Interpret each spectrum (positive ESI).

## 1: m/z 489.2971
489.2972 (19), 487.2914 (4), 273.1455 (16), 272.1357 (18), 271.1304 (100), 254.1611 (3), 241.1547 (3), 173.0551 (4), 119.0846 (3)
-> C30H42NaO4+; most likely C30H42O4 as [M+Na]+. No structure assigned. Confidence 0.85. Observed at 458 s.
Annotated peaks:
- 273.1455 C15H22NaO3+
- 271.1304 C15H20NaO3+

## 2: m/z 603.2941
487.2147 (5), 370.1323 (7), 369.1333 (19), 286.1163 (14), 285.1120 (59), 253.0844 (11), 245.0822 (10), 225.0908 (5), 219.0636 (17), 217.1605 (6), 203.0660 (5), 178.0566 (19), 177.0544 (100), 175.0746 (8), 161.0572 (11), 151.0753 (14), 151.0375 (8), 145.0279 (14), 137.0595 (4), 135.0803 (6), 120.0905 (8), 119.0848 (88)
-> Tentatively Bisabolocurcumin Ether, COc1cc(C=CC(=O)C=C(O)C=Cc2ccc(OC3C=C(C)C(O)CC3C(C)CC(=O)C=C(C)C)c(OC)c2)ccc1O or a related isomer (C36H42O8, [M+H]+). Class: Diarylheptanoids. Confidence 0.50. Observed at 448 s.
Annotated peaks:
- 369.1333 C21H21O6+
- 285.1120 C17H17O4+
- 225.0908 C15H13O2+
- 177.0544 C10H9O3+
- 175.0746 C11H11O2+
- 151.0753 C9H11O2+
- 145.0279 C9H5O2+
- 137.0595 C8H9O2+
- 135.0803 C9H11O+
- 119.0848 C9H11+
Chance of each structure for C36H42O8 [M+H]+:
- Bisabolocurcumin Ether, COc1cc(C=CC(=O)C=C(O)C=Cc2ccc(OC3C=C(C)C(O)CC3C(C)CC(=O)C=C(C)C)c(OC)c2)ccc1O, p=0.26
- Terpecurcumin d, COc1cc(C=CC(=O)C=C(O)C=Cc2ccc(OC3CC(C(C)CC(=O)C=C(C)C)C=CC3(C)O)c(OC)c2)ccc1O, p=0.12
- Terpecurcumin f, COc1cc(C=CC(=O)C=C(O)C=Cc2ccc(OC3(C)C=CC(C(C)CC(=O)C=C(C)C)CC3O)c(OC)c2)ccc1O, p=0.06
- other, p=0.56

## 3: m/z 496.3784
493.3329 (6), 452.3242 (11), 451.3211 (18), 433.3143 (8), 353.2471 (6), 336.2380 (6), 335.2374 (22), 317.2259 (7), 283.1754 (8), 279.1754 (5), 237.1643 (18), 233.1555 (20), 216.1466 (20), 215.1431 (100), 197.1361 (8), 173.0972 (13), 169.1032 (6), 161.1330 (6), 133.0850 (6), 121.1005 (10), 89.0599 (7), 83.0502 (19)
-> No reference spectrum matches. Tentative formulas, best first: C32H50NO3+ (43% of fragment height). Assuming C32H50NO3+: peaks explained: 451.3211 C30H43O3+, 353.2471 C24H33O2+, 335.2374 C24H31O+, 237.1643 C18H21+, 215.1431 C15H19O+, 161.1330 C12H17+, 121.1005 C9H13+. Losses from the precursor: C2H7N to 451.3211. Observed at 511 s.

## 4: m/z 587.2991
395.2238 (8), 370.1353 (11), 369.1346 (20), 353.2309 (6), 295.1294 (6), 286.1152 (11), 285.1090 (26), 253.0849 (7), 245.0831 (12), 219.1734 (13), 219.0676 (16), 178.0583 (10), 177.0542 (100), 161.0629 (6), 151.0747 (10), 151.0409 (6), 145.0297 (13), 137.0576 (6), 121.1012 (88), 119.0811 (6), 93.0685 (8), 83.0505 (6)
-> C36H43O7+; most likely C36H42O7 as [M+H]+. No structure assigned. Class: Diarylheptanoids. Confidence 0.83. Observed at 424 s.
Annotated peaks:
- 353.2309 C20H33O5+
- 253.0849 C16H13O3+
- 219.1734 C15H23O+
- 177.0542 C10H9O3+
- 151.0747 C9H11O2+
- 121.1012 C9H13+
Chance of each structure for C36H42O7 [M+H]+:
- COc1cc(C=CC(=O)C=C(O)C=Cc2ccc(OC3C=C(C)CCC3C(C)CC(=O)C=C(C)C)c(OC)c2)ccc1O (in silico), p=0.08
- Terpecurcumin i, COc1cc(C=CC(=O)C=C(O)C=Cc2cc(OC)c(O)c(C3C=C(C)CCC3C(C)CC(=O)C=C(C)C)c2)ccc1O, p=0.06
- COc1cc(C=CC(O)=CC(=O)C2C3C=C(C)C(CC3C(C)CC(=O)C=C(C)C)C2c2ccc(O)c(OC)c2)ccc1O, p=0.04
- other, p=0.82

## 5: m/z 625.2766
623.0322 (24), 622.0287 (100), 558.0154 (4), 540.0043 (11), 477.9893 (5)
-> The ion is C36H42NaO8+. This ion alone may not settle the call. Some main peaks are unassigned, so the spectrum may be mixed. Observed at 452 s.

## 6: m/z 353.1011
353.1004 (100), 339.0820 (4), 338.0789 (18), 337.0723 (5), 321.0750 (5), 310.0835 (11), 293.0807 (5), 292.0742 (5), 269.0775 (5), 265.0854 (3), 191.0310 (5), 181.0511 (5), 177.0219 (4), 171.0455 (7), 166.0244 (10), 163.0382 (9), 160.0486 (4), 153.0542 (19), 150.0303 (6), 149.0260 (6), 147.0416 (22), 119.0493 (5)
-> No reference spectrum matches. No formula scored well. Losses from the precursor: CH4O to 321.0750, C2H4O2 to 293.0807. Low-mass fragments fit 166.0244 C6H4N3O3+, 153.0542 C8H9O3+. Observed at 296 s.

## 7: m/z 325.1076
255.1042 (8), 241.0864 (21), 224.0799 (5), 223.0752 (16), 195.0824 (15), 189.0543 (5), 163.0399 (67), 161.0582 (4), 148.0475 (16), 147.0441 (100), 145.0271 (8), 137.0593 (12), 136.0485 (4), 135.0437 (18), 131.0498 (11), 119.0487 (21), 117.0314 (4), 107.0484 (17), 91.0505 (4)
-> Tentatively O=C(C=Cc1ccc(O)cc1)CC(=O)C=Cc1ccc(O)c(O)c1 (C19H16O5, [M+H]+). Class: Diarylheptanoids. Confidence 0.52. Observed at 335 s.
Annotated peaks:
- 241.0864 C15H13O3+ (C4H4O2 lost)
- 223.0752 C15H11O2+
- 189.0543 C11H9O3+
- 147.0441 C9H7O2+
- 137.0593 C8H9O2+
- 135.0437 C8H7O2+
- 131.0498 C9H7O+
- 119.0487 C8H7O+
- 107.0484 C7H7O+
Chance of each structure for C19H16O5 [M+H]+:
- O=C(C=Cc1ccc(O)cc1)CC(=O)C=Cc1ccc(O)c(O)c1, p=0.52
- O=C(C=Cc1ccccc1O)C=C(O)C=Cc1ccc(O)c(O)c1, p=0.06
- O=C(C=Cc1ccc(O)cc1)CC(=O)C=Cc1c(O)cccc1O, p=0.04
- other, p=0.38

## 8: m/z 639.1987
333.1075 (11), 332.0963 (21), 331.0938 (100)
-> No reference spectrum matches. Tentative formulas, best first: C21H40N2O18P+ (100% of fragment height). Observed at 298 s.

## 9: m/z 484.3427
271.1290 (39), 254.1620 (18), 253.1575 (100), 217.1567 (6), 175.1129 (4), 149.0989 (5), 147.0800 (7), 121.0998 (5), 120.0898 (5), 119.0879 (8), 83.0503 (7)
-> Ion formula probably C30H46NO4+. Confidence 0.50. Observed at 457 s.
Annotated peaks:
- 253.1575 C18H21O+
- 147.0800 C10H11O+

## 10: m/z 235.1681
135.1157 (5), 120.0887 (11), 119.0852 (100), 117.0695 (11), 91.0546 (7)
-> C15H23O2+; most likely C15H22O2 as [M+H]+. No structure assigned. Confidence 0.80. Observed at 270 s.
Annotated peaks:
- 135.1157 C10H15+
- 119.0852 C9H11+
- 117.0695 C9H9+
- 91.0546 C7H7+

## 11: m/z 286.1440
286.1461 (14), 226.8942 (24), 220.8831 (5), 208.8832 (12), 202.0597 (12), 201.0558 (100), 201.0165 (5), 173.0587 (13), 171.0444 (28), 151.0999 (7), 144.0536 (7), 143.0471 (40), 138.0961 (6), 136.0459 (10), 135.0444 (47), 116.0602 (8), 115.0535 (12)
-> Ion formula probably C17H20NO3+. This spectrum alone may not be enough to confirm it. Observed at 807 s.

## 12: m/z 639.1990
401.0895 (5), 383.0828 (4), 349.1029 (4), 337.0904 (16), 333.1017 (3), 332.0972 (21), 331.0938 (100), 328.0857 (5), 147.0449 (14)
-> [2M+Na]+ of C19H16O4, probably Bisdemethoxycurcumin, O=C(C=Cc1ccc(O)cc1)CC(=O)C=Cc1ccc(O)cc1. Class: Diarylheptanoids. This ion alone may not settle the call. Confidence 0.86. Observed at 359 s.
Annotated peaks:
- 337.0904 C16H17O8+
- 331.0938 C19H16NaO4+
- 147.0449 C9H7O2+ coumaroyl acylium

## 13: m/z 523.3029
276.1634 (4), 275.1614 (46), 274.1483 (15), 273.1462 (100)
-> Ion formula probably C30H44NaO6+. Confidence 0.74. Observed at 285 s.
Annotated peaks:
- 275.1614 C15H24NaO3+
- 273.1462 C15H22NaO3+

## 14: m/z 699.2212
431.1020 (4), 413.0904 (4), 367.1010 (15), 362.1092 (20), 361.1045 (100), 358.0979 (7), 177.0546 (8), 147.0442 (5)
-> [2M+Na]+ of C20H18O5, probably Demethoxycurcumin, COc1cc(C=CC(=O)CC(=O)C=Cc2ccc(O)cc2)ccc1O. Class: Diarylheptanoids. This ion alone may not settle the call. Confidence 0.88. Observed at 363 s.
Annotated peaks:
- 367.1010 C17H19O9+
- 361.1045 C20H18NaO5+
- 177.0546 C10H9O3+ feruloyl acylium
- 147.0442 C9H7O2+ coumaroyl acylium

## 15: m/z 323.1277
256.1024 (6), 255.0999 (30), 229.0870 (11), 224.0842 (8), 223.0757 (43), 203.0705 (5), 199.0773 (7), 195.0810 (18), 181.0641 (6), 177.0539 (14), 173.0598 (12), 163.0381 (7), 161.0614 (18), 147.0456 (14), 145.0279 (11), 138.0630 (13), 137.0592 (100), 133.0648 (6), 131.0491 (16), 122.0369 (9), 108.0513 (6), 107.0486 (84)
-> C20H19O4+; most likely C20H18O4 as [M+H]+. No structure assigned. Confidence 0.82. Observed at 332 s.
Annotated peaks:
- 223.0757 C15H11O2+
- 203.0705 C12H11O3+
- 195.0810 C14H11O+
- 181.0641 C13H9O+
- 177.0539 C10H9O3+
- 173.0598 C11H9O2+
- 163.0381 C9H7O3+
- 145.0279 C9H5O2+
- 137.0592 C8H9O2+
- 133.0648 C9H9O+
- 131.0491 C9H7O+
- 107.0486 C7H7O+
Chance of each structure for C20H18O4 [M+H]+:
- COc1cc(C=CC(=O)C=CC=Cc2ccc(O)cc2)ccc1O, p=0.41
- COc1cc(C=CC=CC(=O)C=Cc2ccc(O)cc2)ccc1O, p=0.05
- other, p=0.54

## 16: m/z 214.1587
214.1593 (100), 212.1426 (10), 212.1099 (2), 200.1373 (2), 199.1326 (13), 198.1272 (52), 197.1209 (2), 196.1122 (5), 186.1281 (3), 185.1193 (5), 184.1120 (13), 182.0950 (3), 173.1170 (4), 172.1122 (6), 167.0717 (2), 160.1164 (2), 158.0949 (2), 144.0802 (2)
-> C15H20N+; most likely C15H19N as [M+H]+. No structure assigned. Confidence 0.78. Observed at 260 s.
Annotated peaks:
- 214.1593 C15H20N+ (precursor)
- 198.1272 C14H16N+ (CH4 lost)
- 186.1281 C13H16N+ (C2H4 lost)
- 184.1120 C13H14N+ (C2H6 lost)
- 172.1122 C12H14N+ (C3H6 lost)
- 144.0802 C10H10N+ (C5H10 lost)

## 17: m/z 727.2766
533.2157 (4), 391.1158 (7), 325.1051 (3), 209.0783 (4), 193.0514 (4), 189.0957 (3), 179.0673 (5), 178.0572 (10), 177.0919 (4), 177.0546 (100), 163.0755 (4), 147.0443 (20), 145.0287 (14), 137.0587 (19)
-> C41H43O12+; most likely C41H42O12 as [M+H]+. No structure assigned. Class: Dibenzylbutane lignans. Confidence 0.90. Observed at 350 s.
Annotated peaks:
- 533.2157 C31H33O8+
- 391.1158 C23H19O6+
- 177.0546 C10H9O3+
- 163.0755 C10H11O2+
- 147.0443 C9H7O2+
- 145.0287 C9H5O2+
- 137.0587 C8H9O2+
Chance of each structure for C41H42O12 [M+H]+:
- COc1cc(C=CC(=O)OCC(Cc2ccc(O)c(OC)c2)C(COC(=O)C=Cc2ccc(OC(C)=O)cc2)Cc2ccc(O)c(OC)c2)ccc1O (in silico), p=0.11
- other, p=0.89

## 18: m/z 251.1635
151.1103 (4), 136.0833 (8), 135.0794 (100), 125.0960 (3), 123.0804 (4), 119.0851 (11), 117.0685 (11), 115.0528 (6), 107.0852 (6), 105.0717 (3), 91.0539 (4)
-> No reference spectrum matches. No formula scored well. Low-mass fragments fit 119.0851 C9H11+, 107.0852 C8H11+. Observed at 288 s.

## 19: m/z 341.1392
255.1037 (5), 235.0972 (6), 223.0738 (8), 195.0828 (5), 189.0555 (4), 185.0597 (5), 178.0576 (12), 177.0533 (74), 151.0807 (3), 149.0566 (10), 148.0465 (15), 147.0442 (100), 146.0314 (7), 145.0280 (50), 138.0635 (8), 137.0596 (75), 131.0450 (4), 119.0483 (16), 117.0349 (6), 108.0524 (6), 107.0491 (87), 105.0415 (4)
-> Tentatively COc1cc(C=CC(=O)CC(=O)CCc2ccc(O)cc2)ccc1O (C20H20O5, [M+H]+). Class: Diarylheptanoids. Confidence 0.53. Observed at 358 s.
Annotated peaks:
- 185.0597 C12H9O2+
- 147.0442 C9H7O2+
- 145.0280 C9H5O2+
- 137.0596 C8H9O2+
- 119.0483 C8H7O+
- 107.0491 C7H7O+
Chance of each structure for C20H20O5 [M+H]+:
- COc1cc(C=CC(=O)CC(=O)CCc2ccc(O)cc2)ccc1O, p=0.53
- other, p=0.47

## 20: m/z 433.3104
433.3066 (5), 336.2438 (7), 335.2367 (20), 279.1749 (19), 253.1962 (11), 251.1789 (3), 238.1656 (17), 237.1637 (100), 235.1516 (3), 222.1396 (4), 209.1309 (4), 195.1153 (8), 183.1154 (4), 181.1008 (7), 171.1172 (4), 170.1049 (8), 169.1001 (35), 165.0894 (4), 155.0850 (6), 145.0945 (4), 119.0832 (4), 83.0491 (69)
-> Ion formula probably C30H41O2+. Confidence 0.56. Observed at 511 s.
Annotated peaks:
- 433.3066 C30H41O2+ (precursor)
- 335.2367 C24H31O+ (C6H10O lost)
- 279.1749 C20H23O+
- 237.1637 C18H21+
- 181.1008 C14H13+
- 171.1172 C13H15+
- 169.1001 C13H13+
- 155.0850 C12H11+
- 83.0491 C5H7O+

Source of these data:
Source given for the study: food metagenome
Acquired on: maXis
Method: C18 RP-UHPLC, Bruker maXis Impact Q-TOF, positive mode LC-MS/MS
Material: food and beverage
Extract: ethanol
Data set: Global Foodomics dataset 3500
Repository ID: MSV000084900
